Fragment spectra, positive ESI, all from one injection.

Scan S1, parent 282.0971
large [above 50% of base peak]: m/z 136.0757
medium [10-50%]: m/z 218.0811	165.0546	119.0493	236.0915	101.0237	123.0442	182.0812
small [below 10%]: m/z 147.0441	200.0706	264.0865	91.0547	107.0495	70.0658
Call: Likely O=C(O)CCC(=O)NC(Cc1ccc(O)cc1)C(=O)O (C13H15NO6, [M+H]+). RT = 512 s.
Peak assignments: 70.0658 C4H8N+ | 91.0547 C7H7+ benzyl/tropylium | 101.0237 C4H5O3+ (piece *C(=O)CCC(=O)O) | 107.0495 C7H7O+ hydroxybenzyl | 119.0493 C8H7O+ | 123.0442 C7H7O2+ | 136.0757 C8H10NO+ tyrosine immonium | 147.0441 C9H7O2+ | 165.0546 C9H9O3+ (piece *C(Cc1ccc(O)cc1)C(=O)O) | 182.0812 C9H12NO3+ (piece *NC(Cc1ccc(O)cc1)C(=O)O) | 200.0706 C12H10NO2+ loss of CH6O4 | 218.0811 C12H12NO3+ loss of CH2O2 + H2O | 236.0915 C12H14NO4+ loss of CH2O2 | 264.0865 C13H14NO5+ loss of H2O
Candidates for C13H15NO6 [M+H]+, with the chance of each: O=C(O)CCC(=O)NC(Cc1ccc(O)cc1)C(=O)O: 0.74 | other: 0.26

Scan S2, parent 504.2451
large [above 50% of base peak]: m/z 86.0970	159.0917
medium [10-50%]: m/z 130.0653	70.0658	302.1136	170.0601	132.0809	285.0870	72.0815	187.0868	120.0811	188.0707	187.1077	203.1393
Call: C24H34N5O7+; most likely C24H33N5O7 as [M+H]+. No structure assigned. RT = 492 s.
Peak assignments: 70.0658 C4H8N+ | 72.0815 C4H10N+ | 86.0970 C5H12N+ | 120.0811 C8H10N+ | 130.0653 C9H8N+ | 132.0809 C9H10N+ | 159.0917 C10H11N2+ | 170.0601 C11H8NO+ | 187.0868 C11H11N2O+ | 187.1077 C8H15N2O3+ | 188.0707 C11H10NO2+ | 203.1393 C9H19N2O3+ | 285.0870 C15H13N2O4+ | 302.1136 C15H16N3O4+

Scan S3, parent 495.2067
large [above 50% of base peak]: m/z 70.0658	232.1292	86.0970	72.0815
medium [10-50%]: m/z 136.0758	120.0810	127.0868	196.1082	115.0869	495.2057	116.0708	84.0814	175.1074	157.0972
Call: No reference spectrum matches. No formula scored well. Small ions: 157.0972 C7H13N2O2+, 136.0758 C8H10NO+, 127.0868 C6H11N2O+, 120.0810 C8H10N+, 116.0708 C5H10NO2+, 115.0869 C5H11N2O+, 86.0970 C5H12N+, 84.0814 C5H10N+. RT = 504 s

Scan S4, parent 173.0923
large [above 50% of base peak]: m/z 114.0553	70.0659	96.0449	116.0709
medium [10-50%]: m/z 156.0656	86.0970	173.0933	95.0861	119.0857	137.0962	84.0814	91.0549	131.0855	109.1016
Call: C7H13N2O3+; most likely C7H12N2O3 as [M+H]+. No structure assigned. RT = 511 s.
Peak assignments: 70.0659 C4H8N+ | 84.0814 C5H10N+ loss of C2H3NO3 | 86.0970 C5H12N+ loss of C2HNO3 | 96.0449 C5H6NO+ loss of C2H7NO2 | 114.0553 C5H8NO2+ loss of C2H5NO | 116.0709 C5H10NO2+ loss of C2H3NO | 156.0656 C7H10NO3+ loss of NH3 | 173.0933 precursor
Candidates for C7H12N2O3 [M+H]+, with the chance of each: Glycyl-L-proline, NCC(=O)N1CCCC1C(=O)O: 0.17 | 4-amino-4-oxo-2-(prop-2-enylamino)butanoic acid, C=CCNC(CC(N)=O)C(=O)O: 0.04 | CC(NC(=O)C=CCN)C(=O)O (in silico): 0.03 | other: 0.76

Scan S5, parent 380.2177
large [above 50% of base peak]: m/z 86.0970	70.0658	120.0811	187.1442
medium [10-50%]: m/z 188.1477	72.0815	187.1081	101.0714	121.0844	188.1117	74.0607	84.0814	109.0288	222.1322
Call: Tentatively Thr-Ile-Phe, CCC(C)C(NC(=O)C(N)C(C)O)C(=O)NC(Cc1ccccc1)C(=O)O or a related isomer (C19H29N3O5, [M+H]+). RT = 491 s.
Peak assignments: 70.0658 C4H8N+ | 72.0815 C4H10N+ | 74.0607 C3H8NO+ | 84.0814 C5H10N+ | 86.0970 C5H12N+ | 101.0714 C4H9N2O+ | 109.0288 C6H5O2+ | 120.0811 C8H10N+ | 187.1081 C8H15N2O3+ | 187.1442 C9H19N2O2+
Candidates for C19H29N3O5 [M+H]+, with the chance of each: Thr-Ile-Phe, CCC(C)C(NC(=O)C(N)C(C)O)C(=O)NC(Cc1ccccc1)C(=O)O: 0.13 | Ile-Thr-Phe, CCC(C)C(N)C(=O)NC(C(=O)NC(Cc1ccccc1)C(=O)O)C(C)O: 0.03 | other: 0.84

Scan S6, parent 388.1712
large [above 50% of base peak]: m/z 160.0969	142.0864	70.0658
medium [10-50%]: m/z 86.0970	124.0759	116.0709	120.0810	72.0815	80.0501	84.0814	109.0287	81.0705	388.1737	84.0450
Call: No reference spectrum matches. No formula scored well. Small ions: 160.0969 C7H14NO3+, 142.0864 C7H12NO2+, 124.0759 C7H10NO+, 120.0810 C8H10N+, 116.0709 C5H10NO2+, 109.0287 C6H5O2+, 86.0970 C5H12N+, 84.0814 C5H10N+, 84.0450 C4H6NO+, 81.0705 C6H9+, 80.0501 C5H6N+. RT = 495 s

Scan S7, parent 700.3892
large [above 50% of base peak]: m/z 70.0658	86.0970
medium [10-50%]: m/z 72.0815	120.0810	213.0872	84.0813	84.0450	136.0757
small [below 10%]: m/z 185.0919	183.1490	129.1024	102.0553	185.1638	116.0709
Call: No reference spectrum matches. No formula scored well. Small ions: 136.0757 C8H10NO+, 129.1024 C6H13N2O+, 120.0810 C8H10N+, 116.0709 C5H10NO2+, 102.0553 C4H8NO2+, 86.0970 C5H12N+, 84.0813 C5H10N+, 84.0450 C4H6NO+. RT = 498 s

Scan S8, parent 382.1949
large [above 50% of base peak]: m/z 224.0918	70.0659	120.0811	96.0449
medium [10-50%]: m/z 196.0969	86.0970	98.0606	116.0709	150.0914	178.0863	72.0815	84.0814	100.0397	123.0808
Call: Tentative composition C16H29N3NaO6+. This ion alone may not settle the call. RT = 500 s.
Peak assignments: 70.0659 C4H8N+ | 72.0815 C4H10N+ | 84.0814 C5H10N+ | 86.0970 C5H12N+ | 96.0449 C5H6NO+ | 98.0606 C5H8NO+ | 100.0397 C4H6NO2+ | 116.0709 C5H10NO2+ | 120.0811 C8H10N+ | 123.0808 C8H11O+ | 150.0914 C9H12NO+ | 178.0863 C10H12NO2+ | 196.0969 C10H14NO3+ | 224.0918 C11H14NO4+

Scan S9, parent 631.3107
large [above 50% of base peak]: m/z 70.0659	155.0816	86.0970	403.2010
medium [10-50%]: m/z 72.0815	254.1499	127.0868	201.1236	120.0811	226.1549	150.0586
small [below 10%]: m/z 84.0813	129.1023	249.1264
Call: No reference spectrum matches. No formula scored well. Small ions: 155.0816 C7H11N2O2+, 129.1023 C6H13N2O+, 127.0868 C6H11N2O+, 120.0811 C8H10N+, 86.0970 C5H12N+, 84.0813 C5H10N+. RT = 501 s

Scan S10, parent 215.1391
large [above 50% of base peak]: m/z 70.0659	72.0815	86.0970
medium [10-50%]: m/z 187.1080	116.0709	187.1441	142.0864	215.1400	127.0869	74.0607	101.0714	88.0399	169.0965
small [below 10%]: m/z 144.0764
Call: C10H19N2O3+; most likely C10H18N2O3 as [M+H]+. No structure assigned. RT = 490 s.
Peak assignments: 70.0659 C4H8N+ | 72.0815 C4H10N+ | 74.0607 C3H8NO+ | 86.0970 C5H12N+ | 88.0399 C3H6NO2+ | 101.0714 C4H9N2O+ | 116.0709 C5H10NO2+ loss of C5H9NO | 127.0869 C6H11N2O+ loss of C4H8O2 | 142.0864 C7H12NO2+ loss of C3H7NO | 169.0965 C8H13N2O2+ loss of C2H6O | 187.1080 C8H15N2O3+ loss of C2H4 | 187.1441 C9H19N2O2+ loss of CO | 215.1400 precursor
Candidates for C10H18N2O3 [M+H]+, with the chance of each: H-Pro-Val-OH, CC(C)C(NC(=O)C1CCCN1)C(=O)O: 0.11 | other: 0.89

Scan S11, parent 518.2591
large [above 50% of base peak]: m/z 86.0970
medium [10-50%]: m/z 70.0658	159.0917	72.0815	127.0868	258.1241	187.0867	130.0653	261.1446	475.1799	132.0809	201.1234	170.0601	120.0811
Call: Tentative composition C24H40NO11+. The call may need more than this one scan. RT = 491 s.
Peak assignments: 170.0601 C11H8NO+

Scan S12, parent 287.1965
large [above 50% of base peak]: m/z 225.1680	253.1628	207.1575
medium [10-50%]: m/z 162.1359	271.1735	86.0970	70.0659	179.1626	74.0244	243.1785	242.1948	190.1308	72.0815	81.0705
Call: Tentative composition C14H27N2O4+. This ion alone may not settle the call. RT = 494 s

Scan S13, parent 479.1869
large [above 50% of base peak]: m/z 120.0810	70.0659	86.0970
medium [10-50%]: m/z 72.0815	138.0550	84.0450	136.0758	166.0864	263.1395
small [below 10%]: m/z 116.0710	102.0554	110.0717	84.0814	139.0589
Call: Tentatively (NAG)(NAM)-None, CC(=O)NC1C(OC2C(CO)OC(O)C(NC(C)=O)C2OC(C)C(=O)O)OC(CO)C(O)C1O or a related isomer (C19H32N2O13, [M+H-H2O]+). The call may need more than this one scan. RT = 497 s.
Peak assignments: 70.0659 C4H8N+ | 72.0815 C4H10N+ | 84.0450 C4H6NO+ | 84.0814 C5H10N+ | 86.0970 C5H12N+ | 102.0554 C4H8NO2+ | 116.0710 C5H10NO2+ | 120.0810 C8H10N+ | 136.0758 C8H10NO+ | 138.0550 C7H8NO2+ | 166.0864 C9H12NO2+ | 263.1395 C14H19N2O3+
Candidates, with the chance of each: (NAG)(NAM)-None, CC(=O)NC1C(OC2C(CO)OC(O)C(NC(C)=O)C2OC(C)C(=O)O)OC(CO)C(O)C1O as [M+H-H2O]+: 0.10 | (NAG)(anNAM)-None, CC(=O)NC1C(OC2C3COC(O3)C(NC(C)=O)C2OC(C)C(=O)O)OC(CO)C(O)C1O as [M+H]+: 0.03 | other: 0.87

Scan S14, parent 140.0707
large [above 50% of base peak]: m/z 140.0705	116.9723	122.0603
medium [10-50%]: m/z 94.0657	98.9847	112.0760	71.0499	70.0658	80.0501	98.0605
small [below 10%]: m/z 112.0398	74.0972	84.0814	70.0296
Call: Composition C7H10NO2+; not identified further. RT = 510 s.
Peak assignments: 70.0296 C3H4NO+ loss of C4H6O | 70.0658 C4H8N+ loss of C3H2O2 | 71.0499 C4H7O+ loss of C3H3NO | 80.0501 C5H6N+ loss of C2H4O2 | 84.0814 C5H10N+ loss of C2O2 | 94.0657 C6H8N+ loss of CH2O2 | 98.0605 C5H8NO+ loss of C2H2O | 112.0398 C5H6NO2+ loss of C2H4 | 112.0760 C6H10NO+ loss of CO | 122.0603 C7H8NO+ loss of H2O | 140.0705 precursor

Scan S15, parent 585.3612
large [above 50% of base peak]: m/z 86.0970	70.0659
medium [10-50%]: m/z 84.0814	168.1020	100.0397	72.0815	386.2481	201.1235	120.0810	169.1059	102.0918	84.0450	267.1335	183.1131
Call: Likely dehydroxynocardamine, O=C1CCC(O)=NCCCCCN=C(O)CCC(O)=NCCCCCN(O)C(=O)CCC(O)=NCCCCCN1O (C27H48N6O8, [M+H]+). RT = 507 s.
Peak assignments: 70.0659 C4H8N+ | 72.0815 C4H10N+ | 84.0450 C4H6NO+ | 84.0814 C5H10N+ | 86.0970 C5H12N+ | 100.0397 C4H6NO2+ | 102.0918 C5H12NO+ | 120.0810 C8H10N+ | 168.1020 C9H14NO2+ | 183.1131 C9H15N2O2+ | 201.1235 C9H17N2O3+
Candidates for C27H48N6O8 [M+H]+, with the chance of each: dehydroxynocardamine, O=C1CCC(O)=NCCCCCN=C(O)CCC(O)=NCCCCCN(O)C(=O)CCC(O)=NCCCCCN1O: 0.74 | O=C1CCC(=O)NCCCCCN(O)C(=O)CCC(=O)NCCCCCNC(=O)CCC(=O)N(O)CCCCCN1 (in silico): 0.05 | other: 0.21

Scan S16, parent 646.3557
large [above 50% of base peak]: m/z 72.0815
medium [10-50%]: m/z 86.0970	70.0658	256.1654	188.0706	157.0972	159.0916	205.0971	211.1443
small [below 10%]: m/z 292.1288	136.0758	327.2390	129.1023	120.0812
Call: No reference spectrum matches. No formula scored well. Small ions: 159.0916 C10H11N2+, 157.0972 C7H13N2O2+, 136.0758 C8H10NO+, 129.1023 C6H13N2O+, 120.0812 C8H10N+, 86.0970 C5H12N+. RT = 500 s

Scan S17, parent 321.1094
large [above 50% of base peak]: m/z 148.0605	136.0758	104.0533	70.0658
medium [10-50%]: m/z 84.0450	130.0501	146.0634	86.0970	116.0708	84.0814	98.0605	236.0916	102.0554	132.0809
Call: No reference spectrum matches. No formula scored well. Small ions: 148.0605 C5H10NO4+, 136.0758 C8H10NO+, 132.0809 C9H10N+, 130.0501 C5H8NO3+, 116.0708 C5H10NO2+, 102.0554 C4H8NO2+, 98.0605 C5H8NO+, 86.0970 C5H12N+, 84.0814 C5H10N+, 84.0450 C4H6NO+. RT = 506 s

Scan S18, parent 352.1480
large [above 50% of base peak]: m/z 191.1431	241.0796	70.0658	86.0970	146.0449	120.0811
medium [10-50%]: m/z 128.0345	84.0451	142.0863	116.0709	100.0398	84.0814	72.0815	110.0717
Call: Tentative composition C14H23N3NaO6+. This ion alone may not settle the call. RT = 503 s.
Peak assignments: 70.0658 C4H8N+ | 72.0815 C4H10N+ | 84.0451 C4H6NO+ | 84.0814 C5H10N+ | 86.0970 C5H12N+ | 100.0398 C4H6NO2+ | 110.0717 C5H8N3+ | 116.0709 C5H10NO2+ | 120.0811 C8H10N+ | 128.0345 C5H6NO3+ | 142.0863 C7H12NO2+ | 146.0449 C5H8NO4+ | 191.1431 C13H19O+ | 241.0796 C8H14N2NaO5+

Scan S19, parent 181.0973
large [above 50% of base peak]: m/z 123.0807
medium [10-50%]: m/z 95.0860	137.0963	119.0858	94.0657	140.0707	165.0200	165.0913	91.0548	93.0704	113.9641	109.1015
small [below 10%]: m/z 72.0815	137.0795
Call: Tentative composition C9H13N2O2+. RT = 503 s.
Peak assignments: 72.0815 C4H10N+ | 91.0548 C7H7+ loss of C2H6N2O2 | 93.0704 C7H9+ loss of C2H4N2O2 | 94.0657 C6H8N+ loss of C3H5NO2 | 95.0860 C7H11+ loss of C2H2N2O2 | 109.1015 C8H13+ loss of CN2O2 | 123.0807 C8H11O+ loss of CH2N2O | 140.0707 C7H10NO2+ loss of C2H3N

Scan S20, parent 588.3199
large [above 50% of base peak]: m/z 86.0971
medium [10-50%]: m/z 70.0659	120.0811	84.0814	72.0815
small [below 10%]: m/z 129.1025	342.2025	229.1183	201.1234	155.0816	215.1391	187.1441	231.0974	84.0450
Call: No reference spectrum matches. No formula scored well. Small ions: 155.0816 C7H11N2O2+, 129.1025 C6H13N2O+, 120.0811 C8H10N+, 86.0971 C5H12N+, 84.0814 C5H10N+, 84.0450 C4H6NO+. RT = 501 s

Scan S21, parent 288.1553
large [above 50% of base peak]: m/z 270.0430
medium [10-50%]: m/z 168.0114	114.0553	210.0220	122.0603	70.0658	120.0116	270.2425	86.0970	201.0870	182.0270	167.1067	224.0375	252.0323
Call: Tentative composition C12H22N3O5+. The call may need more than this one scan. Some main peaks are unassigned, so the spectrum may be mixed. RT = 513 s

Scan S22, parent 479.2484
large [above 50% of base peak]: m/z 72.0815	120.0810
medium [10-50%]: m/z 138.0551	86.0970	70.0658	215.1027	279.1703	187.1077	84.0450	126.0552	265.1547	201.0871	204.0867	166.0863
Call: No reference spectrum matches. No formula scored well. Small ions: 138.0551 C7H8NO2+, 126.0552 C6H8NO2+, 120.0810 C8H10N+, 86.0970 C5H12N+, 84.0450 C4H6NO+. RT = 491 s

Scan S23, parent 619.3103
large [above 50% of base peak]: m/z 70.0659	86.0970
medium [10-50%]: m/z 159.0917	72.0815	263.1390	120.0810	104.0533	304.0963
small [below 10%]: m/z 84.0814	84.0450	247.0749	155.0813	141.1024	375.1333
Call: Tentative composition C29H43N6O9+. The call may need more than this one scan. RT = 494 s.
Peak assignments: 70.0659 C4H8N+ | 72.0815 C4H10N+ | 84.0450 C4H6NO+ | 84.0814 C5H10N+ | 86.0970 C5H12N+ | 120.0810 C8H10N+ | 141.1024 C7H13N2O+ | 155.0813 C7H11N2O2+ | 159.0917 C10H11N2+ | 263.1390 C14H19N2O3+ | 304.0963 C17H12N4O2+•

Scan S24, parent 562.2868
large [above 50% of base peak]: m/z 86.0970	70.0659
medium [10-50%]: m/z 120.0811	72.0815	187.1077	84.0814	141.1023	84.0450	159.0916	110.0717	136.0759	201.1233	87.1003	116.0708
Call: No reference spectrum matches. No formula scored well. Small ions: 159.0916 C10H11N2+, 141.1023 C7H13N2O+, 136.0759 C8H10NO+, 120.0811 C8H10N+, 116.0708 C5H10NO2+, 110.0717 C5H8N3+, 86.0970 C5H12N+, 84.0814 C5H10N+, 84.0450 C4H6NO+. RT = 496 s

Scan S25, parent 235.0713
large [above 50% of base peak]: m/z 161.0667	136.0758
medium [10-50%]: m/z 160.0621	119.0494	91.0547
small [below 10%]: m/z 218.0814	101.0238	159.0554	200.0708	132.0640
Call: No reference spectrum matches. No formula scored well. Small ions: 160.0621 C7H6N5+, 136.0758 C8H10NO+, 101.0238 C4H5O3+, 91.0547 C7H7+. RT = 505 s

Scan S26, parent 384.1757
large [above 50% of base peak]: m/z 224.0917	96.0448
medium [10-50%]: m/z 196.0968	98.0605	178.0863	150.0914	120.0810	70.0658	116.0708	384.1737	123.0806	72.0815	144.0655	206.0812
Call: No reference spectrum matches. Tentative formulas, best first: C17H26N3O7+ (score 0.72, explains 87%). The first would be C17H25N3O7 as [M+H]+. If C17H26N3O7+: peaks explained: 224.0917 C11H14NO4+, 206.0812 C11H12NO3+, 196.0968 C10H14NO3+, 178.0863 C10H12NO2+, 150.0914 C9H12NO+, 144.0655 C6H10NO3+, 123.0806 C8H11O+, 120.0810 C8H10N+, 116.0708 C5H10NO2+, 98.0605 C5H8NO+, 96.0448 C5H6NO+, 72.0815 C4H10N+, 70.0658 C4H8N+. RT = 499 s

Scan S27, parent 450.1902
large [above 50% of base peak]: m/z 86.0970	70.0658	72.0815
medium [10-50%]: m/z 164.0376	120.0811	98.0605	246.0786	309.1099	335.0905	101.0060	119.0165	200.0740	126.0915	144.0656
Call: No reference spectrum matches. No formula scored well. Small ions: 144.0656 C6H10NO3+, 126.0915 C7H12NO+, 120.0811 C8H10N+, 98.0605 C5H8NO+, 86.0970 C5H12N+. RT = 507 s

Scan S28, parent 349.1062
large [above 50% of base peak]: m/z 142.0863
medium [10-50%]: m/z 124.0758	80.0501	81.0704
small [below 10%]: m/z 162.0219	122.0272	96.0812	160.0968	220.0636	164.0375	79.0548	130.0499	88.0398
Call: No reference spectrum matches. Tentative formulas, best first: C13H21N2O7S+ (score 0.75, explains 100%). The first would be C13H20N2O7S as [M+H]+. If C13H21N2O7S+: peaks explained: 162.0219 C5H8NO3S+, 142.0863 C7H12NO2+, 124.0758 C7H10NO+, 122.0272 C3H8NO2S+, 96.0812 C6H10N+, 81.0704 C6H9+, 80.0501 C5H6N+. RT = 513 s

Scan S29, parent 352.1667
large [above 50% of base peak]: m/z 120.0811	159.0766	159.0918	166.0864
medium [10-50%]: m/z 335.1391	144.0809	130.0653	132.0809	187.0716	70.0658	86.0970	334.2117	175.1231	142.0500
Call: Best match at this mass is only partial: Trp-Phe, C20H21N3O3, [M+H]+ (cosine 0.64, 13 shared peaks). No formula scored well. Small ions: 159.0918 C10H11N2+, 159.0766 C6H11N2O3+, 144.0809 C10H10N+, 142.0500 C6H8NO3+, 132.0809 C9H10N+, 130.0653 C9H8N+, 120.0811 C8H10N+, 86.0970 C5H12N+. RT = 502 s

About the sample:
Source: Streptomyces clavuligerus
Strain: ATCC 27064
Data set: Streptomyces clavuligerus Lab
